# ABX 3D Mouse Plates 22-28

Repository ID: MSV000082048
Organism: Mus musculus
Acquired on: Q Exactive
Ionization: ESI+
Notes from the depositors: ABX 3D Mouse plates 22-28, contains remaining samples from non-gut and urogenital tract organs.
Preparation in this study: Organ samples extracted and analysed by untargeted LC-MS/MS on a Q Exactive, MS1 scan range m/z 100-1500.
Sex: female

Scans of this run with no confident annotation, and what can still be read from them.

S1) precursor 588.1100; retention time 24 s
(428.036;10.2) (348.069;3.0) (232.084;4.9)[C8H15N3O3P+] (214.252;2.7) (169.810;2.5) (136.062;100.0)[C5H6N5+] (122.070;3.8) (97.028;21.2)[C5H5O2+] (89.066;2.2) (58.014;1.9)
Annotation: Likely CCOC1OC(COP(=O)(O)OP(=O)(O)OCC2OC(n3cnc4c(N)ncnc43)C(O)C2O)C(O)C1O or a close isomer (C17H27N5O14P2, [M+H]+). Likely class: Purine nucleotides. Confidence 0.70.
Chance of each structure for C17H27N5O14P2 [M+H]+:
  CCOC1OC(COP(=O)(O)OP(=O)(O)OCC2OC(n3cnc4c(N)ncnc43)C(O)C2O)C(O)C1O, p=0.70
  other, p=0.30

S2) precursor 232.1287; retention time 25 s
(232.129;90.3)[C9H18N3O4+ (precursor)] (204.032;3.3) (200.102;100.0)[C8H14N3O3+ (CH4O lost)] (144.091;18.9) (143.089;11.3) (142.086;5.8)[C7H12NO2+ (C2H6N2O2 lost)] (132.077;17.3)[C4H10N3O2+] (130.050;3.8) (101.060;4.7)[C5H9O2+] (90.055;9.6)[C3H8NO2+] (87.055;5.2)[C3H7N2O+] (86.097;28.5)[C5H12N+] (86.060;29.8)[C4H8NO+] (84.959;3.3) (71.069;4.7) (70.065;17.5)[C4H8N+] (60.081;9.8)[C3H10N+] (58.066;20.2)[C3H8N+]
Annotation: Ion C9H18N3O4+, likely [M+H]+ of C9H17N3O4; structure open. Likely class: Carboxylic acids and derivatives. Confidence 0.81.

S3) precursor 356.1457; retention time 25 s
(356.147;17.2)[C13H27NO8P+ (precursor)] (338.137;4.4) (263.331;4.6) (247.139;5.5) (224.103;8.5) (224.079;5.1) (224.039;5.6) (184.073;94.1)[C5H15NO4P+] (177.033;5.9) (137.046;17.4) (125.000;5.6)[C2H6O4P+] (112.051;5.1) (104.107;100.0)[C5H14NO+] (86.096;23.1)[C5H12N+] (72.081;5.2)[C4H10N+] (60.081;5.3)[C3H10N+]
Annotation: Tentatively the lipid LPC 5:1;O (C13H26NO8P, [M+H]+). Confidence 0.87.

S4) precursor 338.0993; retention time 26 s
(289.208;1.4) (278.254;1.6) (277.046;6.6)[C10H14O7P+ (C2H7NO lost)] (258.065;3.2) (222.040;1.5) (198.083;2.5) (197.080;100.0)[C10H13O4+] (195.095;1.4) (192.185;1.8) (165.092;2.2) (155.010;6.3)[C3H8O5P+] (141.054;5.9)[C7H9O3+] (138.022;2.5) (123.044;8.2)[C7H7O2+] (81.034;40.9)[C5H5O+] (62.060;19.1)[C2H8NO+] (57.034;1.3) (54.912;1.2)
Annotation: Ion C12H21NO8P+, likely [M+H]+ of C12H20NO8P; structure open. Confidence 0.73.
Chance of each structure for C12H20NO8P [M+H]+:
  NCCOP(=O)(O)OCC(O)COC(=O)CCc1ccco1 (in silico), p=0.10
  NCCOP(=O)(O)OCC(CO)OC(=O)CCc1ccco1 (in silico), p=0.06
  other, p=0.84

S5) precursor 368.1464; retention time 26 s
(368.146;15.6)[C14H27NO8P+ (precursor)] (350.137;2.2) (265.100;1.3) (236.969;1.3) (192.981;1.0) (185.079;5.6) (184.073;93.7)[C5H15NO4P+] (125.000;6.1)[C2H6O4P+] (111.044;5.9)[C6H7O2+] (105.110;2.5) (104.107;100.0)[C5H14NO+] (86.096;19.7)[C5H12N+] (83.049;3.7) (60.081;6.8)[C3H10N+]
Annotation: Best ion formula, uncertain: C14H27NO8P+. This ion alone may not settle the call. Confidence 0.53.

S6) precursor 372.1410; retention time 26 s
(372.141;17.7)[C13H27NO9P+ (precursor)] (354.129;2.5) (231.086;1.6) (220.998;1.6) (213.124;1.7) (189.075;2.4) (185.076;2.4) (184.098;3.2) (184.073;99.4)[C5H15NO4P+] (157.049;1.9) (127.032;1.7) (124.999;5.4)[C2H6O4P+] (115.039;7.3)[C5H7O3+] (105.110;3.2) (104.107;100.0)[C5H14NO+] (86.096;21.6)[C5H12N+] (70.065;2.1) (60.081;4.6)[C3H10N+]
Annotation: Ion C13H27NO9P+, likely [M+H]+ of C13H26NO9P; structure open. Likely class: Glycerophospholipids. Confidence 0.97.

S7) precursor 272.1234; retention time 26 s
(272.120;8.0) (255.085;2.1) (241.101;5.4) (240.098;100.0)[C10H14N3O4+ (CH4O lost)] (229.077;8.1) (228.150;2.6) (214.053;31.1) (196.107;28.9)[C9H14N3O2+ (C2H4O3 lost)] (195.095;1.9) (194.092;68.6)[C9H12N3O2+ (C2H6O3 lost)] (190.122;2.0) (182.081;6.4)[C9H12NO3+ (C2H6N2O2 lost)] (162.091;3.1) (150.102;10.8)[C8H12N3+] (148.087;2.6) (130.050;2.1) (123.055;19.0)[C6H7N2O+] (70.065;3.1)
Annotation: Ion C11H18N3O5+, likely [M+H]+ of C11H17N3O5; structure open. Confidence 0.84.
Chance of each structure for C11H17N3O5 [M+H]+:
  COC(C)C(NC(Cc1cnc[nH]1)C(=O)O)C(=O)O (in silico), p=0.14
  other, p=0.86

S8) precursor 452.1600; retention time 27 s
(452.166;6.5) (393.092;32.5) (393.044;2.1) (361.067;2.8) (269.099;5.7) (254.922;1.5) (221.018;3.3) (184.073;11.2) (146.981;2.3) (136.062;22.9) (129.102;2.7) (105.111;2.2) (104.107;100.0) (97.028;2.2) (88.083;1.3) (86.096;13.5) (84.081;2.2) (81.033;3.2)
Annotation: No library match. Formula: undetermined. Small ions: 136.062 C5H6N5+, 104.107 C5H14NO+, 86.096 C5H12N+. Often a marker: 136.062 (protonated adenine), 104.107 (choline); isomers are possible.

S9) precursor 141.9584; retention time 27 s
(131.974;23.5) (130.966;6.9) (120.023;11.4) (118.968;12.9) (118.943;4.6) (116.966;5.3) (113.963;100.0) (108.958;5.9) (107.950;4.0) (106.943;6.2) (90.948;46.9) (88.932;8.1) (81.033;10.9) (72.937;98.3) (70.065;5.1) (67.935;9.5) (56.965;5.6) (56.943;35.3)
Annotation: Likely inorganic or metal-containing ion. Confidence 0.80.

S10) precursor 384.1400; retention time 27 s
(384.141;14.0)[C14H27NO9P+ (precursor)] (296.318;4.0) (289.700;3.3) (184.073;75.0)[C5H15NO4P+] (127.039;3.3) (110.071;3.2) (104.107;100.0)[C5H14NO+] (96.929;2.9) (86.096;20.0)[C5H12N+] (84.081;3.7) (70.065;3.7)
Annotation: Tentatively the lipid LPC 6:2;O2 (C14H26NO9P, [M+H]+). Confidence 0.68.

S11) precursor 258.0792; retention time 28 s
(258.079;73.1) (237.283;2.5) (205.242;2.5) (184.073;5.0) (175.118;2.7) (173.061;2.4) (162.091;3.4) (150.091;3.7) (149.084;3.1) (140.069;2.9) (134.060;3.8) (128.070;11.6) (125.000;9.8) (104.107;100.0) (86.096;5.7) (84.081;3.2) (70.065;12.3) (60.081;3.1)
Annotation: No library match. Candidate ion formulas, none certain: C11H16NO4S+ (64% of fragment height). If right, neutral C11H15NO4S, [M+H]+. Under C11H16NO4S+: peaks explained: 128.070 C6H10NO2+, 86.096 C5H12N+, 70.065 C4H8N+.

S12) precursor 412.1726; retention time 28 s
(412.172;15.3)[C16H31NO9P+ (precursor)] (394.162;2.7) (324.375;1.3) (315.138;1.3) (270.748;1.2) (258.109;1.9) (238.868;1.2) (184.073;97.8)[C5H15NO4P+] (182.891;1.2) (137.059;1.4) (125.000;8.1)[C2H6O4P+] (109.065;2.2) (105.110;1.3) (104.107;100.0)[C5H14NO+] (86.096;22.9)[C5H12N+] (70.065;1.7) (60.081;5.5)[C3H10N+]
Annotation: Tentatively the lipid LPC 8:2;O2 (C16H30NO9P, [M+H]+). Confidence 0.62.

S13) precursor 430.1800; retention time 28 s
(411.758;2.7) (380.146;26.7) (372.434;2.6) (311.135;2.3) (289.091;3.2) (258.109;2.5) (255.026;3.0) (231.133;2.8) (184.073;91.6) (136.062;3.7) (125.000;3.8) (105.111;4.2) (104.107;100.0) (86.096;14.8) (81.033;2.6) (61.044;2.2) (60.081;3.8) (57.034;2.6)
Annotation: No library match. Formula: undetermined. Small ions: 104.107 C5H14NO+, 86.096 C5H12N+. Often a marker: 104.107 (choline); isomers are possible.

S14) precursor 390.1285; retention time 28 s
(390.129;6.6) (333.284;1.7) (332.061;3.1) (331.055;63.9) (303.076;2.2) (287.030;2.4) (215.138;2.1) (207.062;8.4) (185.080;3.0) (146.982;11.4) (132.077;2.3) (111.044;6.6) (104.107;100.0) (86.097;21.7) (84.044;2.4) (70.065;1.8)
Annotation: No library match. Formula: undetermined. Neutral losses: C3H9N to 331.055. Small ions: 111.044 C6H7O2+, 104.107 C5H14NO+, 86.097 C5H12N+. Often a marker: 104.107 (choline), 86.097 (leucine or isoleucine immonium); isomers are possible.

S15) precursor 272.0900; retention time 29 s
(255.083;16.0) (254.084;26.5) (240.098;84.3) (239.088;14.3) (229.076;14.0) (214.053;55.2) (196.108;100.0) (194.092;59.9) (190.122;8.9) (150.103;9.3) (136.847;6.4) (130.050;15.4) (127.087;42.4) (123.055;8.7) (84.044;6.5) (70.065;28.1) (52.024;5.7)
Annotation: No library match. Formula: undetermined. Small ions: 130.050 C5H8NO3+, 127.087 C6H11N2O+, 123.055 C6H7N2O+, 84.044 C4H6NO+, 70.065 C4H8N+. Often a marker: 70.065 (proline immonium); isomers are possible.

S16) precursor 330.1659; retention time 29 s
(254.025;9.8) (231.098;8.5)[C9H15N2O5+ (C5H9NO lost)] (215.102;9.3)[C9H15N2O4+] (183.972;5.8) (136.061;6.0)[C4H10NO4+] (126.049;5.5) (116.070;100.0)[C5H10NO2+] (85.970;5.8) (72.081;32.0)[C4H10N+] (70.065;26.0)[C4H8N+]
Annotation: Likely Val-Asp-Pro, CC(C)C(N)C(=O)NC(CC(=O)O)C(=O)N1CCCC1C(=O)O or a close isomer (C14H23N3O6, [M+H]+). Likely class: Carboxylic acids and derivatives. Confidence 0.75.
Chance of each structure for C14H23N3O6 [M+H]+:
  Val-Asp-Pro, CC(C)C(N)C(=O)NC(CC(=O)O)C(=O)N1CCCC1C(=O)O, p=0.75
  other, p=0.25

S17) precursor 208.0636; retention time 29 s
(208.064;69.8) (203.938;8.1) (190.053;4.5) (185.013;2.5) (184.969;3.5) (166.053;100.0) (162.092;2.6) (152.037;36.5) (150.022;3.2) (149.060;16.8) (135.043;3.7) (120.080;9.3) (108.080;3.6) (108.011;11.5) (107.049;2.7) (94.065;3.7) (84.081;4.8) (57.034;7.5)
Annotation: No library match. Candidate ion formulas, none certain: C7H14NO4S+ (61% of fragment height). If right, neutral C7H13NO4S, [M+H]+. Under C7H14NO4S+: assigned ions: 190.053 C7H12NO3S+, 166.053 C5H12NO3S+, 152.037 C4H10NO3S+, 108.011 C2H6NO2S+, 84.081 C5H10N+, 57.034 C3H5O+. Neutral losses: C2H2O to 166.053.

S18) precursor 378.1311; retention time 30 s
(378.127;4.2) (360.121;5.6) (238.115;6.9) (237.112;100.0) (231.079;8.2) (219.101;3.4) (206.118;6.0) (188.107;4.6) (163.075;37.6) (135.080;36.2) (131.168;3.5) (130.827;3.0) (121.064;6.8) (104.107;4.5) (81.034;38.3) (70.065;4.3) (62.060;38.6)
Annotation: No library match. Candidate ion formulas, none certain: C14H24N3O7S+ (90% of fragment height). Neutral losses: C2H8NO4P to 237.112. Small ions: 135.080 C9H11O+, 81.034 C5H5O+, 62.060 C2H8NO+.

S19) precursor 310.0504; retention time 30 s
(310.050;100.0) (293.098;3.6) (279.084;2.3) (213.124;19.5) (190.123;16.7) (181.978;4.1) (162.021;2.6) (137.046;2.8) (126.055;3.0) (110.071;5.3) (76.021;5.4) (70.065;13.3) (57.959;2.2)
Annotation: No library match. Formula: undetermined. Small ions: 126.055 C6H8NO2+, 110.071 C5H8N3+, 70.065 C4H8N+. Often a marker: 110.071 (histidine immonium), 70.065 (proline immonium); isomers are possible.

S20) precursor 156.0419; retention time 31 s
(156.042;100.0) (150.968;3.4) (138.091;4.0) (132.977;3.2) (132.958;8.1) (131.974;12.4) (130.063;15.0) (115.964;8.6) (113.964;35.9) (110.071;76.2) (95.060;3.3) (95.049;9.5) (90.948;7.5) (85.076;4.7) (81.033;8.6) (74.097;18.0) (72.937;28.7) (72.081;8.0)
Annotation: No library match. Formula: undetermined. Small ions: 95.049 C6H7O+, 81.033 C5H5O+, 72.081 C4H10N+.

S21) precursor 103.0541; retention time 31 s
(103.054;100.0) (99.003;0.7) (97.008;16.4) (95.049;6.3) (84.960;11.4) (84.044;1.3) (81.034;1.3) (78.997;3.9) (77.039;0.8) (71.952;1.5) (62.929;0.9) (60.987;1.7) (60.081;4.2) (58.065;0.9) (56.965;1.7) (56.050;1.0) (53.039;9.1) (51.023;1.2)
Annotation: Ion formula C8H7+; adduct and structure open. A better scan would help confirm this.

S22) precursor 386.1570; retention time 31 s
(386.160;11.9)[C14H29NO9P+ (precursor)] (368.147;2.7) (352.152;2.2) (292.217;2.0) (256.094;11.4)[C8H19NO6P+] (222.090;6.8)[C8H17NO4P+] (207.039;1.7) (184.073;100.0)[C5H15NO4P+] (129.054;2.1) (125.000;3.8) (104.107;88.5)[C5H14NO+] (86.096;12.8)[C5H12N+] (84.081;2.2) (60.081;1.6) (59.073;15.2) (58.906;1.6) (58.065;7.3)[C3H8N+]
Annotation: Tentatively the lipid LPC 6:1;O2 (C14H28NO9P, [M+H]+). Confidence 0.58.

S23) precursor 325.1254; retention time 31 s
(325.125;100.0)[C14H22NaO7+ (precursor)] (307.114;67.4)[C14H20NaO6+ (H2O lost)] (294.100;3.9) (293.099;55.6)[C13H18NaO6+ (CH4O lost)] (280.127;3.1) (266.098;2.5) (247.094;3.1)[C12H16NaO4+ (C2H6O3 lost)] (96.112;2.8)
Annotation: Best ion formula, uncertain: C14H22NaO7+. A better scan would help confirm this. Confidence 0.85.

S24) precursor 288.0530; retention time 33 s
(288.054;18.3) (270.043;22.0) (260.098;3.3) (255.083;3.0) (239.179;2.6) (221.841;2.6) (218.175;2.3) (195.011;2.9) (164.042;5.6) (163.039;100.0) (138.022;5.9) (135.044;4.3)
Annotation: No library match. Candidate ion formulas, none certain: C11H14NO6S+ (66% of fragment height). If right, neutral C11H13NO6S, [M+H]+. Under C11H14NO6S+: fragment formulas: 270.043 C11H12NO5S+, 163.039 C9H7O3+, 138.022 C3H8NO3S+, 135.044 C8H7O2+. Neutral losses: H2O to 270.043.

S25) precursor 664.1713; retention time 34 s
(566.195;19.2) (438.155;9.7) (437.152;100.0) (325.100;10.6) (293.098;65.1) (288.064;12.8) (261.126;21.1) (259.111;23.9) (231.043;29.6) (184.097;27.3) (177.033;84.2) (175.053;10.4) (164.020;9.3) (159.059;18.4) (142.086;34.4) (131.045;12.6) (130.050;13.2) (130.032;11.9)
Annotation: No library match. Formula: undetermined. Neutral losses: H3PO4 to 566.195. Small ions: 142.086 C7H12NO2+, 130.050 C5H8NO3+.
